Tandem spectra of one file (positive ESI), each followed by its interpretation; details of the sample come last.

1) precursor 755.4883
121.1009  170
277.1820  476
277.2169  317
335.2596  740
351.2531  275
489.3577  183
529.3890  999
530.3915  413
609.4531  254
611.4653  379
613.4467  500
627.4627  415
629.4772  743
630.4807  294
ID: Formula candidates: C41H72O10P+ 0.20; C48H67O7+ 0.12. Elutes at 556 s.

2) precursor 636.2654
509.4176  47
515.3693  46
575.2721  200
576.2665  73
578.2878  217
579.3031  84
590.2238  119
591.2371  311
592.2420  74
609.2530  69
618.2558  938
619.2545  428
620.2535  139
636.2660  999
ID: Formula candidates: C33H41F3NO6S+ 0.65; C38H38NO8+ 0.32. Assuming C33H41F3NO6S+: fragment formulas: 618.2558 C33H39F3NO5S+, 609.2530 C32H40F3O6S+, 591.2371 C32H38F3O5S+, 590.2238 C31H35F3NO5S+. Precursor loses H2O to 618.2558, C2H6O to 590.2238. Elutes at 557 s.

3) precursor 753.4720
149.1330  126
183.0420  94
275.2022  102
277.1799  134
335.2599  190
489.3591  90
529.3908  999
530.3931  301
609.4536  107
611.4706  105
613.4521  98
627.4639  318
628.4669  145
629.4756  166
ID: No confident match or formula. Elutes at 559 s.

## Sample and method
Source given for the study: food metagenome
Instrument: maXis
Sample metadata: food category: food_source_plant; extract: ethanol-water (19:1); material: Broccoli_raw; setting: solid material, frozen; method: C18 reverse phase UHPLC, ESI positive, Bruker maXis impact HD
Dataset: GFOP - Food - Beverage - Data set 1
MassIVE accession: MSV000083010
